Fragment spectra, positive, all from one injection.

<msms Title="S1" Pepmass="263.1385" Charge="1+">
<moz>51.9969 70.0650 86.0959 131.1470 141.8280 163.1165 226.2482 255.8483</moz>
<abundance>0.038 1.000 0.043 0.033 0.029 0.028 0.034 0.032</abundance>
<assignment>"" "C4H8N+" "C5H12N+" "" "" "" "" ""</assignment>
</msms>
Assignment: Tentative composition C14H19N2O3+. tR 19.6 min. Energy setting: 50.

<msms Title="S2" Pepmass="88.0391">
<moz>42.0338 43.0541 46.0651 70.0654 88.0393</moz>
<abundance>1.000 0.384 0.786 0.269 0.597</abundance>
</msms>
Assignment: Likely formula C3H5NO2 ([M+H]+, ion C3H6NO2+). The spectrum may be mixed. tR 19.6 min. Energy setting: 50.

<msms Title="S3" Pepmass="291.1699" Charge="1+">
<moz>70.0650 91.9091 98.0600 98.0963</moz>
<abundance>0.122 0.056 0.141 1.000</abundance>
<assignment>"C4H8N+" "" "C5H8NO+" "C6H12N+"</assignment>
</msms>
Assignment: Tentatively ethyl piperidinoacetylaminobenzoate, CCOC(=O)c1ccc(NC(=O)CN2CCCCC2)cc1 or a related isomer (C16H22N2O3, [M+H]+). Likely class: Benzene and substituted derivatives. tR 19.6 min. Energy setting: 50.
Chance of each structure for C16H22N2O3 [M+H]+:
- ethyl piperidinoacetylaminobenzoate, CCOC(=O)c1ccc(NC(=O)CN2CCCCC2)cc1: 0.42
- CN1CCCCC1C(=O)NC(Cc1ccccc1)C(=O)O: 0.05
- not listed: 0.53

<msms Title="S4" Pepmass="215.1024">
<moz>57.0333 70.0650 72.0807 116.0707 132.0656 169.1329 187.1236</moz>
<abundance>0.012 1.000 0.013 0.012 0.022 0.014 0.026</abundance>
<assignment>"" "C4H8N+" "" "" "" "" ""</assignment>
</msms>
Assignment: Likely formula C9H14N2O4 ([M+H]+, ion C9H15N2O4+). Likely class: Carboxylic acids and derivatives. The spectrum may be mixed. tR 19.6 min. Energy setting: 50.

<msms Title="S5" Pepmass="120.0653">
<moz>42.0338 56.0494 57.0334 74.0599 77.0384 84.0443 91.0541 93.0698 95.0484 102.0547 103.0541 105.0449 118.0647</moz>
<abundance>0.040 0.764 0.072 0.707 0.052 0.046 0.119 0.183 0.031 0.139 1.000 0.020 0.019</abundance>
<assignment>"C2H4N+" "C3H6N+" "C3H5O+" "C3H8NO+" "" "C4H6NO+" "" "" "" "C4H8NO2+" "" "" ""</assignment>
</msms>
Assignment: The ion is C4H10NO3+. Likely class: Carboxylic acids and derivatives. tR 19.6 min. Energy setting: 50.

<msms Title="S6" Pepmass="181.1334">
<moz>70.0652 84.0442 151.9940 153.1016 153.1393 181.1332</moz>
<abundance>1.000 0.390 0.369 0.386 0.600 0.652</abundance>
<assignment>"C4H8N+" "C4H6NO+" "" "C8H13N2O+" "C9H17N2+" "precursor"</assignment>
</msms>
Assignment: Likely formula C10H16N2O ([M+H]+, ion C10H17N2O+). tR 19.5 min. Energy setting: 50.
Chance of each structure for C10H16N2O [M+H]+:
- 2-(3,4-dihydro-2H-pyrrol-4-yl)piperidine-1-carbaldehyde, O=CN1CCCCC1C1C=NCC1: 0.15
- Smipine, O=CN1CCCCC1C1=NCCC1: 0.05
- not listed: 0.80

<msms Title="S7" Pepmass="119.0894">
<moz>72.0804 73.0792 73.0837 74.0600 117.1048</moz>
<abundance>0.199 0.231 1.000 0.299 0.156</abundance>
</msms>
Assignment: Losses from the precursor: CH2O2 to 73.0837. Formula: undetermined. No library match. tR 19.6 min. Energy setting: 50.

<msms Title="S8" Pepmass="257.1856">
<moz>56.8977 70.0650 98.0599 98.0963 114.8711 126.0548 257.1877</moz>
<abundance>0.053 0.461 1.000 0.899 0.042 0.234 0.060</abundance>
<assignment>"" "C4H8N+" "C5H8NO+" "C6H12N+" "" "C6H8NO2+" "precursor"</assignment>
</msms>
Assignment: Tentative composition C13H25N2O3+. The spectrum may be mixed. tR 19.6 min. Energy setting: 50.

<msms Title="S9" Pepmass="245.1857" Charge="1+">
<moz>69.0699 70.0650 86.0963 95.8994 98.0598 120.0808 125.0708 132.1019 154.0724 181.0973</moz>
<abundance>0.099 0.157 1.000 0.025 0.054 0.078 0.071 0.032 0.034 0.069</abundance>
<assignment>"C5H9+" "C4H8N+" "C5H12N+" "" "C5H8NO+" "C8H10N+" "C6H9N2O+" "" "" ""</assignment>
</msms>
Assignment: Tentatively H-Leu-Ile-OH, CCC(C)C(NC(=O)C(N)CC(C)C)C(=O)O or a related isomer (C12H24N2O3, [M+H]+). Likely class: Carboxylic acids and derivatives. tR 19.6 min. Energy setting: 50.

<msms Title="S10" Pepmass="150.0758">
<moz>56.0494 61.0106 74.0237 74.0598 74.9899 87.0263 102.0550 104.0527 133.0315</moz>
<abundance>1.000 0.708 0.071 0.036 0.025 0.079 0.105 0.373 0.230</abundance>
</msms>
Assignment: Likely formula C5H11NO4 ([M+H]+, ion C5H12NO4+). Some main peaks are unassigned, so the spectrum may be mixed. The spectrum may be mixed. tR 19.6 min. Energy setting: 50.

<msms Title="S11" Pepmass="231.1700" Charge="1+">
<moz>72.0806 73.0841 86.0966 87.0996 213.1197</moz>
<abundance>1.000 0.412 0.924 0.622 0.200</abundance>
<assignment>"C4H10N+" "" "C5H12N+" "" ""</assignment>
</msms>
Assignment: Likely formula C11H22N2O3 ([M+H]+, ion C11H23N2O3+). Likely class: Carboxylic acids and derivatives. tR 19.6 min. Energy setting: 50.
Chance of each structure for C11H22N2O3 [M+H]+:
- Valylleucine, CC(C)CC(NC(=O)C(N)C(C)C)C(=O)O: 0.15
- Leucylvaline, CC(C)CC(N)C(=O)NC(C(=O)O)C(C)C: 0.05
- not listed: 0.80

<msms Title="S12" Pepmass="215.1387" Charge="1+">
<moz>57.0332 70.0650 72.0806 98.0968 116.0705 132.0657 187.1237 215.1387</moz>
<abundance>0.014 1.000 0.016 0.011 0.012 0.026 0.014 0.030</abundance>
<assignment>"" "C4H8N+" "" "" "" "" "" "precursor"</assignment>
</msms>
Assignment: [M+H]+ of C10H18N2O3; probably H-Pro-Val-OH, CC(C)C(NC(=O)C1CCCN1)C(=O)O or a near isomer. Likely class: Carboxylic acids and derivatives. tR 19.5 min. Energy setting: 50.
Chance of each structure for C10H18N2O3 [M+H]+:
- H-Pro-Val-OH, CC(C)C(NC(=O)C1CCCN1)C(=O)O: 0.77
- not listed: 0.23

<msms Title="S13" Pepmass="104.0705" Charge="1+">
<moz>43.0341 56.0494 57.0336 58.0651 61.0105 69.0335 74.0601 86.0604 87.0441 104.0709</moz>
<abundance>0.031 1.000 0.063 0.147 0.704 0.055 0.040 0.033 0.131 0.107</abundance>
<assignment>"" "C3H6N+" "C3H5O+" "C3H8N+" "" "C4H5O+" "C3H8NO+" "" "C4H7O2+" "precursor"</assignment>
</msms>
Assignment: Likely formula C4H9NO2 ([M+H]+, ion C4H10NO2+). tR 19.5 min. Energy setting: 50.
Chance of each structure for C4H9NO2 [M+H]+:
- (3-aminooxetan-3-yl)methanol, NC1(CO)COC1: 0.11
- not listed: 0.89

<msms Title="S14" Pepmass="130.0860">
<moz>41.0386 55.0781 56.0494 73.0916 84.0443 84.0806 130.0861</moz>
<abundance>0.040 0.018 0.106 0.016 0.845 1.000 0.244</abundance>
<assignment>"C3H5+" "" "C3H6N+" "" "C4H6NO+" "C5H10N+" "precursor"</assignment>
</msms>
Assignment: Tentatively Pipecolic acid, O=C(O)C1CCCCN1 (C6H11NO2, [M+H]+). Likely class: Carboxylic acids and derivatives. The spectrum may be mixed. tR 19.6 min. Energy setting: 50.
Chance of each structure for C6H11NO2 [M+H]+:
- Pipecolic acid, O=C(O)C1CCCCN1: 0.70
- not listed: 0.30

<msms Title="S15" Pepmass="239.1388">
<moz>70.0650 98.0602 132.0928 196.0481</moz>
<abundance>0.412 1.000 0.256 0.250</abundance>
<assignment>"C4H8N+" "C5H8NO+" "C10H12+•" ""</assignment>
</msms>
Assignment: Tentative composition C12H19N2O3+. tR 19.5 min. Energy setting: 50.

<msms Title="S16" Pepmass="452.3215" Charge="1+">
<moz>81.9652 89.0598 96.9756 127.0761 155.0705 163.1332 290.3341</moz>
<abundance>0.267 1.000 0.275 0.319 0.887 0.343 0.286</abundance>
<assignment>"" "C4H9O2+" "" "C7H11O2+" "C8H11O3+" "C8H19O3+" ""</assignment>
</msms>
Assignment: Tentatively Bis[2-(2-butoxyethoxy)ethyl] hexandioate, CCCCOCCOCCOC(=O)CCCCC(=O)OCCOCCOCCCC or a related isomer (C22H42O8, [M+NH4]+). tR 19.5 min. Energy setting: 50.
Chance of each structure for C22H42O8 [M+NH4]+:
- Bis[2-(2-butoxyethoxy)ethyl] hexandioate, CCCCOCCOCCOC(=O)CCCCC(=O)OCCOCCOCCCC: 0.34
- bis[2-(2-butoxyethoxy)ethyl] 3-methylpentanedioate, CCCCOCCOCCOC(=O)CC(C)CC(=O)OCCOCCOCCCC: 0.07
- bis[2-(2-butoxyethoxy)ethyl] 2,3-dimethylbutanedioate, CCCCOCCOCCOC(=O)C(C)C(C)C(=O)OCCOCCOCCCC: 0.05
- bis[2-(2-butoxyethoxy)ethyl] 2-methylpentanedioate, CCCCOCCOCCOC(=O)CCC(C)C(=O)OCCOCCOCCCC: 0.04
- bis[2-[2-(2-methylpropoxy)ethoxy]ethyl] hexanedioate, CC(C)COCCOCCOC(=O)CCCCC(=O)OCCOCCOCC(C)C: 0.04
- not listed: 0.46

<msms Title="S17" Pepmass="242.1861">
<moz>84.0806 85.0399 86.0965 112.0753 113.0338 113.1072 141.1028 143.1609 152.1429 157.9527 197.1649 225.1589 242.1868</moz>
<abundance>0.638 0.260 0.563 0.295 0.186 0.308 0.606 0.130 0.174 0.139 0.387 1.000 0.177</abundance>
<assignment>"C5H10N+" "C3H5N2O+" "C5H12N+" "C6H10NO+" "C4H5N2O2+" "C6H13N2+" "C7H13N2O+" "" "C10H18N+" "" "C11H21N2O+" "C12H21N2O2+" "precursor"</assignment>
</msms>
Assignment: Likely formula C12H23N3O2 ([M+H]+, ion C12H24N3O2+). tR 19.5 min. Energy setting: 50.
Chance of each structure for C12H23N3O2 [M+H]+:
- 3-(4-aminobutyl)-6-(2-methylpropyl)piperazine-2,5-dione, CC(C)CC1NC(=O)C(CCCCN)NC1=O: 0.34
- 3-(4-aminobutyl)-6-[(2S)-butan-2-yl]piperazine-2,5-dione, CCC(C)C1NC(=O)C(CCCCN)NC1=O (in silico): 0.12
- not listed: 0.54

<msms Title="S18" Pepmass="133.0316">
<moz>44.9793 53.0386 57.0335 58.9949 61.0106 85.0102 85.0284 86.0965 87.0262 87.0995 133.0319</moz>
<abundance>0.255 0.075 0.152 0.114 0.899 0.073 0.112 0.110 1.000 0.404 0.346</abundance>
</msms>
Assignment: Losses from the precursor: CH2O2 to 87.0262. By mass alone: 85.0284 C4H5O2+, 57.0335 C3H5O+, 53.0386 C4H5+. Formula: undetermined. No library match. The spectrum may be mixed. tR 19.6 min. Energy setting: 50.

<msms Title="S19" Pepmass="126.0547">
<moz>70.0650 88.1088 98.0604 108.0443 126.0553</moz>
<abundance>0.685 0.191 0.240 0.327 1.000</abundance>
<assignment>"C4H8N+" "" "C5H8NO+" "C6H6NO+" "precursor"</assignment>
</msms>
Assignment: Likely formula C6H7NO2 ([M+H]+, ion C6H8NO2+). tR 19.6 min. Energy setting: 50.
Chance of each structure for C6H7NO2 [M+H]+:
- 2-methyl-1,2-dihydropyridine-3,4-dione, CC1NC=CC(=O)C1=O: 0.15
- 3-oxa-6-azatricyclo[3.2.1.02,4]octan-7-one, O=C1NC2CC1C1OC21: 0.04
- not listed: 0.81

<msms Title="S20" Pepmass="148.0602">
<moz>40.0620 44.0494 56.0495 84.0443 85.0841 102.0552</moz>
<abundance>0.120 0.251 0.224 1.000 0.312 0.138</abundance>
<assignment>"" "C2H6N+" "C3H6N+" "C4H6NO+" "" "C4H8NO2+"</assignment>
</msms>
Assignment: Tentatively glutamic acid, NC(CCC(=O)O)C(=O)O (C5H9NO4, [M+H]+). Likely class: Carboxylic acids and derivatives. The spectrum may be mixed. tR 19.6 min. Energy setting: 50.
Chance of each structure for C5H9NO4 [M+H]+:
- glutamic acid, NC(CCC(=O)O)C(=O)O: 0.62
- not listed: 0.38

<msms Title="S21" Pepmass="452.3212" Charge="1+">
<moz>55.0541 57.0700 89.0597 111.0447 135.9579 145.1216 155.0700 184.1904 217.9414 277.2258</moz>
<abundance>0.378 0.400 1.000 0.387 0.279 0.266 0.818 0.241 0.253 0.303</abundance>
<assignment>"C4H7+" "C4H9+" "C4H9O2+" "C6H7O2+" "" "C8H17O2+" "C8H11O3+" "" "" ""</assignment>
</msms>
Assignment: [M+NH4]+ of C22H42O8; probably Bis[2-(2-butoxyethoxy)ethyl] hexandioate, CCCCOCCOCCOC(=O)CCCCC(=O)OCCOCCOCCCC or a near isomer. tR 19.6 min. Energy setting: 50.
Chance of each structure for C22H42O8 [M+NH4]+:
- Bis[2-(2-butoxyethoxy)ethyl] hexandioate, CCCCOCCOCCOC(=O)CCCCC(=O)OCCOCCOCCCC: 0.44
- not listed: 0.56

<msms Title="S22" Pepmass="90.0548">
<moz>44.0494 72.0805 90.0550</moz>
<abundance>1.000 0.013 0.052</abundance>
<assignment>"C2H6N+" "" "precursor"</assignment>
</msms>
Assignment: Tentatively Alanine, CC(N)C(=O)O (C3H7NO2, [M+H]+). Likely class: Carboxylic acids and derivatives. tR 19.5 min. Energy setting: 50.
Chance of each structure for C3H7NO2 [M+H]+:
- Alanine, CC(N)C(=O)O: 0.51
- Sarcosine, CNCC(=O)O: 0.13
- not listed: 0.36

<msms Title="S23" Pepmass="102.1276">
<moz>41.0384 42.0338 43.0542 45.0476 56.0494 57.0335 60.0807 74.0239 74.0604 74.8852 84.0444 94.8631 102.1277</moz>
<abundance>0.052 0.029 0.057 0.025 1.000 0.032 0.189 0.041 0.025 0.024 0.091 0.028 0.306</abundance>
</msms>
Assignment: Likely formula C6H15N ([M+H]+, ion C6H16N+). The spectrum may be mixed. tR 19.6 min. Energy setting: 50.

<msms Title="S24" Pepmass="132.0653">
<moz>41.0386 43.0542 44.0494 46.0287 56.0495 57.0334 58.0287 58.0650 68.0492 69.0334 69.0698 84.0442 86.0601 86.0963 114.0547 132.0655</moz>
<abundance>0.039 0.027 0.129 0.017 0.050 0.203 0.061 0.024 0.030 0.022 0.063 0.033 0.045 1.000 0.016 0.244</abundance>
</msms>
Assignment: The ion is C5H10NO3+. Some main peaks are unassigned, so the spectrum may be mixed. The spectrum may be mixed. tR 19.6 min. Energy setting: 50.

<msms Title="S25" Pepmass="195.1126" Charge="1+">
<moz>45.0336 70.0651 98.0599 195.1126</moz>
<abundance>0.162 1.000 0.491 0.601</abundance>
<assignment>"C2H5O+" "C4H8N+" "C5H8NO+" "precursor"</assignment>
</msms>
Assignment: Likely formula C10H14N2O2 ([M+H]+, ion C10H15N2O2+). tR 19.6 min. Energy setting: 50.
Chance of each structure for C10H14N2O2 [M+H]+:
- O=C1C2CCCN2C(=O)C2CCCN12: 0.37
- not listed: 0.63

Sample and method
Organism or sample type: Escherichia coli
Acquired on: Thermo Orbitrap Exploris 240
Run details: strain: clinical isolate; dose: 4x MIC; time: 0 h; material: culture supernatant
Data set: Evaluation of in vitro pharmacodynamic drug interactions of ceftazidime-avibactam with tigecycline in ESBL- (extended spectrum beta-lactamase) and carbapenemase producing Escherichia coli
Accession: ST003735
